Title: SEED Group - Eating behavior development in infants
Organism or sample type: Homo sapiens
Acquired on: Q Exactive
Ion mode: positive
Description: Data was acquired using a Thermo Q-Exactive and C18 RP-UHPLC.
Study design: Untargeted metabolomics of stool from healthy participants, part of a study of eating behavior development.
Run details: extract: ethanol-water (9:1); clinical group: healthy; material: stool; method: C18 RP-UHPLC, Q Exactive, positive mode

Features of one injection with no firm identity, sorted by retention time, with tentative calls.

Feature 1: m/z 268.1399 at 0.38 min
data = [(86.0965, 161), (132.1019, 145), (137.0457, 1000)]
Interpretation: Ion C11H18N5O3+, likely [M+H]+ of C11H17N5O3; structure open. Estimated probability 0.90.
Annotated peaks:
  m/z 86.0965 C5H12N+
  m/z 132.1019 C6H14NO2+
  m/z 137.0457 C5H5N4O+

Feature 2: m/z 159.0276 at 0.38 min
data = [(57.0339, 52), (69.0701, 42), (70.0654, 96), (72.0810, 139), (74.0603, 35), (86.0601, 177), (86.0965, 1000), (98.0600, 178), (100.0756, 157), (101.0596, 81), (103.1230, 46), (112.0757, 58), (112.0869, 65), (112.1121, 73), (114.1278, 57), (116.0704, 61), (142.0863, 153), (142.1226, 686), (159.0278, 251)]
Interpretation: Low-mass fragments fit 57.0339 C3H5O+. No confident formula. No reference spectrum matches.

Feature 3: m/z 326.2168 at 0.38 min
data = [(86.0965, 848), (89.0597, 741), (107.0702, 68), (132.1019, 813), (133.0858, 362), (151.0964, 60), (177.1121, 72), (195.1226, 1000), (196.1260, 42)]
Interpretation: Ion formula probably C14H32NO7+. This ion alone may not settle the call. Estimated probability 0.70.
Annotated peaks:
  m/z 86.0965 C5H12N+
  m/z 89.0597 C4H9O2+
  m/z 107.0702 C4H11O3+
  m/z 132.1019 C6H14NO2+
  m/z 151.0964 C6H15O4+
  m/z 177.1121 C8H17O4+
  m/z 195.1226 C8H19O5+

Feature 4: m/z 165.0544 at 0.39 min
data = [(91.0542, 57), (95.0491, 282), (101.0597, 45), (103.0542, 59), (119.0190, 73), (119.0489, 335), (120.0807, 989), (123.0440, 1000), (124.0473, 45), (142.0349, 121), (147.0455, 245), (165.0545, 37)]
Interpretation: Losses from the precursor: C2H2O to 123.0440, CH2O2 to 119.0489. Low-mass fragments fit 123.0440 C7H7O2+, 103.0542 C8H7+, 95.0491 C6H7O+, 91.0542 C7H7+. No confident formula. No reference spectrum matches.

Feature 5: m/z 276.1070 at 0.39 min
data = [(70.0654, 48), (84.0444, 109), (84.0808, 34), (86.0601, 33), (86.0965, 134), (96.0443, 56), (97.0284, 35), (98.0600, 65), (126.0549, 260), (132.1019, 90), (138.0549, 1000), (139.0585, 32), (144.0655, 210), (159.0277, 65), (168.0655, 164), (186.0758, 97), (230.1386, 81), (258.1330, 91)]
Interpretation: [M+H-H2O]+ of C11H19NO8, probably N-Acetylmuramic Acid, CC(=O)NC1C(O)OC(CO)C(O)C1OC(C)C(=O)O. Estimated probability 0.74.
Chance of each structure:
  N-Acetylmuramic Acid, CC(=O)NC1C(O)OC(CO)C(O)C1OC(C)C(=O)O as [M+H-H2O]+: 74%
  CC(O)=NC1C2OCC(O2)C(O)C1OC(C)C(=O)O as [M+H]+: 13%
  other: 13%
Annotated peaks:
  m/z 70.0654 C4H8N+
  m/z 84.0444 C4H6NO+
  m/z 86.0965 C5H12N+
  m/z 96.0443 C5H6NO+
  m/z 98.0600 C5H8NO+
  m/z 126.0549 C6H8NO2+
  m/z 132.1019 C6H14NO2+
  m/z 138.0549 C7H8NO2+
  m/z 144.0655 C6H10NO3+
  m/z 168.0655 C8H10NO3+
  m/z 186.0758 C8H12NO4+ (loss of C3H6O3)

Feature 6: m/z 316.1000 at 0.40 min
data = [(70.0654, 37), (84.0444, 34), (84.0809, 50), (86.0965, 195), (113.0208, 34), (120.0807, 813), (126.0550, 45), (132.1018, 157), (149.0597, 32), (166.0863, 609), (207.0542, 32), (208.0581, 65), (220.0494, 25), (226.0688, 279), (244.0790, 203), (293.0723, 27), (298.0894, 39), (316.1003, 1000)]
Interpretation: Tentatively N-Acetylmuramic Acid, CC(=O)NC1C(O)OC(CO)C(O)C1OC(C)C(=O)O (C11H19NO8, [M+Na]+). This ion alone may not settle the call. Estimated probability 0.57.
Annotated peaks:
  m/z 70.0654 C4H8N+
  m/z 84.0444 C4H6NO+
  m/z 84.0809 C5H10N+
  m/z 86.0965 C5H12N+
  m/z 113.0208 C3H6NaO3+
  m/z 120.0807 C8H10N+
  m/z 126.0550 C6H8NO2+
  m/z 132.1018 C6H14NO2+
  m/z 166.0863 C9H12NO2+
  m/z 208.0581 C8H11NNaO4+
  m/z 226.0688 C8H13NNaO5+ (loss of C3H6O3)
  m/z 244.0790 C8H15NNaO6+ (loss of C3H4O2)
  m/z 298.0894 C11H17NNaO7+ (loss of H2O)
  m/z 316.1003 C11H19NNaO8+ precursor

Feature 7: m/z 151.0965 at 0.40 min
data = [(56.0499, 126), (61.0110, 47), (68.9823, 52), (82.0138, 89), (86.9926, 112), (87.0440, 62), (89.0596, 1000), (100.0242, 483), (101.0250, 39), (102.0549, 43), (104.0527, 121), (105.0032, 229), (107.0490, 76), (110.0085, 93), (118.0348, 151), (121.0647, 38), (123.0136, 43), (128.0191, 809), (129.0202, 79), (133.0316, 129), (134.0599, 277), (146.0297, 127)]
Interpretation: [M+H]+ of C6H14O4, probably Triethylene glycol, OCCOCCOCCO. Much of the strong signal is not assigned to this ion.

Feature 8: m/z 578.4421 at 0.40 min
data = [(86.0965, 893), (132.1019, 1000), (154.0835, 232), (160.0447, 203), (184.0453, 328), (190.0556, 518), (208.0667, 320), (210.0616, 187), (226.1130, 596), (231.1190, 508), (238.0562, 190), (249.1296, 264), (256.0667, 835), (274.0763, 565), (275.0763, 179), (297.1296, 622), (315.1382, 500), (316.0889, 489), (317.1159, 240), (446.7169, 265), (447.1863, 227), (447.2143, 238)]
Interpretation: Low-mass fragments fit 132.1019 C6H14NO2+, 86.0965 C5H12N+. No confident formula. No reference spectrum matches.

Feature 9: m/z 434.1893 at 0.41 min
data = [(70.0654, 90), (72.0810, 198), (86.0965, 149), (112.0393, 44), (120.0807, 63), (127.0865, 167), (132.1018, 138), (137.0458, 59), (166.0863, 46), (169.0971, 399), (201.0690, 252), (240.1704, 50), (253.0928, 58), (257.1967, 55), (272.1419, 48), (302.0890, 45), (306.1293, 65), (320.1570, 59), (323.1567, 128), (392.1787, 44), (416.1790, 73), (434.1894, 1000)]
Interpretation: Ion C17H32N5O4S2+, likely [M+H]+ of C17H31N5O4S2; structure open. Estimated probability 0.83.
Annotated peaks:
  m/z 70.0654 C4H8N+
  m/z 72.0810 C4H10N+
  m/z 86.0965 C5H12N+
  m/z 112.0393 C5H6NO2+
  m/z 120.0807 C8H10N+
  m/z 127.0865 C6H11N2O+
  m/z 132.1018 C6H14NO2+
  m/z 166.0863 C9H12NO2+
  m/z 169.0971 C8H13N2O2+
  m/z 240.1704 C12H22N3O2+
  m/z 257.1967 C12H25N4O2+
  m/z 272.1419 C12H22N3O2S+
  m/z 302.0890 C13H20NO3S2+
  m/z 306.1293 C12H24N3O2S2+
  m/z 320.1570 C12H26N5OS2+
  m/z 323.1567 C12H27N4O2S2+
  m/z 392.1787 C15H30N5O3S2+ (loss of C2H2O)
  m/z 416.1790 C17H30N5O3S2+ (loss of H2O)
  m/z 434.1894 C17H32N5O4S2+ precursor

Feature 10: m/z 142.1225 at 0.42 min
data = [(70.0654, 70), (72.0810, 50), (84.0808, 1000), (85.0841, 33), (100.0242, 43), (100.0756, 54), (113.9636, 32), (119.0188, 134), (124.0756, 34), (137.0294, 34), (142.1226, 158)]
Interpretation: Ion formula probably C8H16NO+. Estimated probability 0.83.
Annotated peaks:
  m/z 70.0654 C4H8N+ (loss of C4H8O)
  m/z 72.0810 C4H10N+ (loss of C4H6O)
  m/z 84.0808 C5H10N+ (loss of C3H6O)
  m/z 100.0756 C5H10NO+ (loss of C3H6)
  m/z 142.1226 C8H16NO+ precursor

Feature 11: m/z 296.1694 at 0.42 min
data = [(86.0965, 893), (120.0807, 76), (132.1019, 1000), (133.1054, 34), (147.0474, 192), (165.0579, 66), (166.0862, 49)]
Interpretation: Ion formula probably C12H26NO7+. This ion alone may not settle the call. Estimated probability 0.77.
Annotated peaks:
  m/z 86.0965 C5H12N+
  m/z 120.0807 C8H10N+
  m/z 132.1019 C6H14NO2+
  m/z 166.0862 C9H12NO2+

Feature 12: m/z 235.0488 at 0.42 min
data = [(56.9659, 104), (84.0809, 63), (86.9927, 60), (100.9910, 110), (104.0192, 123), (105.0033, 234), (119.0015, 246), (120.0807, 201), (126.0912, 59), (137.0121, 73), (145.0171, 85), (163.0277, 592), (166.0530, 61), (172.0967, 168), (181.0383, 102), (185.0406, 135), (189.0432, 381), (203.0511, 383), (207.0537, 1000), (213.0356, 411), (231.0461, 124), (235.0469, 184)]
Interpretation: Reads as metal adduct ion. A better scan would help confirm this. Estimated probability 0.88.

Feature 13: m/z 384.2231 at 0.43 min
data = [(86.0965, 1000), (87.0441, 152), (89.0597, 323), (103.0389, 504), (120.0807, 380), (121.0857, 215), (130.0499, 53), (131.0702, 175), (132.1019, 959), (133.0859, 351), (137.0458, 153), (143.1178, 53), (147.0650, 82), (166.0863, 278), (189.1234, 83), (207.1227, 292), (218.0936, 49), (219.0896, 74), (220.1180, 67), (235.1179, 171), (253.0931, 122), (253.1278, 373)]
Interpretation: Ion formula probably C17H30N5O5+. This spectrum alone may not be enough to confirm it. Estimated probability 0.56.
Annotated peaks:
  m/z 86.0965 C5H12N+
  m/z 87.0441 C4H7O2+
  m/z 103.0389 C4H7O3+
  m/z 120.0807 C8H10N+
  m/z 121.0857 C5H13O3+
  m/z 130.0499 C5H8NO3+
  m/z 131.0702 C6H11O3+
  m/z 132.1019 C6H14NO2+
  m/z 137.0458 C5H5N4O+
  m/z 143.1178 C7H15N2O+
  m/z 147.0650 C6H11O4+
  m/z 166.0863 C9H12NO2+
  m/z 189.1234 C8H17N2O3+
  m/z 207.1227 C9H19O5+
  m/z 220.1180 C9H18NO5+
  m/z 235.1179 C11H15N4O2+
  m/z 253.0931 C10H13N4O4+

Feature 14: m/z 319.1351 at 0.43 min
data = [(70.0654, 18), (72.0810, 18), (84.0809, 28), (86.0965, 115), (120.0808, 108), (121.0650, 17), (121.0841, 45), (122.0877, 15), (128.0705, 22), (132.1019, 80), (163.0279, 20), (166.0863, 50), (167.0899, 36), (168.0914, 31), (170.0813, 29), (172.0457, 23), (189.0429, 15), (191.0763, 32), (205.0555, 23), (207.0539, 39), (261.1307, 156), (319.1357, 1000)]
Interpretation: Low-mass fragments fit 121.0650 C8H9O+, 86.0965 C5H12N+, 84.0809 C5H10N+, 72.0810 C4H10N+, 70.0654 C4H8N+. No confident formula. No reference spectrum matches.

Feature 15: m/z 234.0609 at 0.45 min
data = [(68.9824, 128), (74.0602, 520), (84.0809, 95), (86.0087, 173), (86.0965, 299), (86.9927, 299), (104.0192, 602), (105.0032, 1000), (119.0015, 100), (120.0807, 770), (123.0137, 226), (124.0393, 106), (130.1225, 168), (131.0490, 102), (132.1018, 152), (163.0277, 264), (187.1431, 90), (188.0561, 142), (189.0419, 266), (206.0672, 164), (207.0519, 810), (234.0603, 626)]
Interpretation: Losses from the precursor: CO to 206.0672, CH2O2 to 188.0561. Low-mass fragments fit 124.0393 C6H6NO2+, 74.0602 C3H8NO+. No confident formula. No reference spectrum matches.

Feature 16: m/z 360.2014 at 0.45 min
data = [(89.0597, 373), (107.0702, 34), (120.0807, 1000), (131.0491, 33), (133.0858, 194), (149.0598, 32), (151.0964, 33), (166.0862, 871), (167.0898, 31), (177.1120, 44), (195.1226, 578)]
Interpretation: Formula candidates: C17H30NO7+, score 0.89. If C17H30NO7+: main product ions: 195.1226 C8H19O5+, 177.1120 C8H17O4+, 166.0862 C9H12NO2+, 89.0597 C4H9O2+. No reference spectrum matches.

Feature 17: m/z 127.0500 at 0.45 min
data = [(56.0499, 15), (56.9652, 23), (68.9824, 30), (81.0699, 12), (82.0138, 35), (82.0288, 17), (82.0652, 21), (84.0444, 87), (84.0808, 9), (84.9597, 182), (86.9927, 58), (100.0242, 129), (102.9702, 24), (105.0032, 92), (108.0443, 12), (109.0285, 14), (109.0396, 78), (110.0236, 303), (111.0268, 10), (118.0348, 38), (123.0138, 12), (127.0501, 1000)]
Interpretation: [M+H]+ of C5H6N2O2, probably Thymine, Cc1cnc(O)nc1O.

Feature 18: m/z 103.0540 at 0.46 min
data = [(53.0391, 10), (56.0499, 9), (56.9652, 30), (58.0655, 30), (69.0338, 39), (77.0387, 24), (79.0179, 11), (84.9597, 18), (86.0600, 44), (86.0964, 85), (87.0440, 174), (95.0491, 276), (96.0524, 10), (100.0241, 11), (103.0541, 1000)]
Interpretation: Low-mass fragments fit 77.0387 C6H5+. No confident formula. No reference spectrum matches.

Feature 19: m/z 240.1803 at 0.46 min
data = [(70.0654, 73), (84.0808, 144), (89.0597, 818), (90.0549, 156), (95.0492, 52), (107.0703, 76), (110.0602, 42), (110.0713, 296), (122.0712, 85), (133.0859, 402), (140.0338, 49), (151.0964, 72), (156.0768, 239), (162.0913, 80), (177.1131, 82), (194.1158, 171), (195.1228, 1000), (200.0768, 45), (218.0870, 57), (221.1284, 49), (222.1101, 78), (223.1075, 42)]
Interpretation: Ion C10H26NO5+, likely [M+NH4]+ of C10H22O5; structure open. A better scan would help confirm this. Estimated probability 0.88.
Chance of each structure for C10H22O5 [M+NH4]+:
  3,6,9,12-Tetraoxatetradecan-1-ol, CCOCCOCCOCCOCCO: 39%
  other: 61%
Annotated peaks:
  m/z 89.0597 C4H9O2+
  m/z 95.0492 C6H7O+
  m/z 107.0703 C4H11O3+
  m/z 151.0964 C6H15O4+ (loss of C4H11NO)
  m/z 195.1228 C8H19O5+ (loss of C2H7N)

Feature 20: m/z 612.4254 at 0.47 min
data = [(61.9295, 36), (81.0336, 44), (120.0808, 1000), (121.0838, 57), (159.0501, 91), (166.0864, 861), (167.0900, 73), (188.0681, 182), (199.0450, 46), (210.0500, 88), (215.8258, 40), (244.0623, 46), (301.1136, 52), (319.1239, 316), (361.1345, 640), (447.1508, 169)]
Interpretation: Ion formula probably C37H58NO6+. Estimated probability 0.61.
Annotated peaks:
  m/z 81.0336 C5H5O+
  m/z 120.0808 C8H10N+
  m/z 166.0864 C9H12NO2+

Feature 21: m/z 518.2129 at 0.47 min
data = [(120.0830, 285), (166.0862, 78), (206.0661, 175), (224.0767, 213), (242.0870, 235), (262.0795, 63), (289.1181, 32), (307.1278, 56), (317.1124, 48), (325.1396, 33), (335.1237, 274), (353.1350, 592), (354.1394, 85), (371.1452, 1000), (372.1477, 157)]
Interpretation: Formula candidates: C25H32N3O9+, score 0.15. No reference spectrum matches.

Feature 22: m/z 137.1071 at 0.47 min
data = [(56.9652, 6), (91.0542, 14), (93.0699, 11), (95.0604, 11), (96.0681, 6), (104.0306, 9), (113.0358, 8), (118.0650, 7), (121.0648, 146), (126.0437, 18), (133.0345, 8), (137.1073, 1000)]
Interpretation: Ion formula probably C8H13N2+.
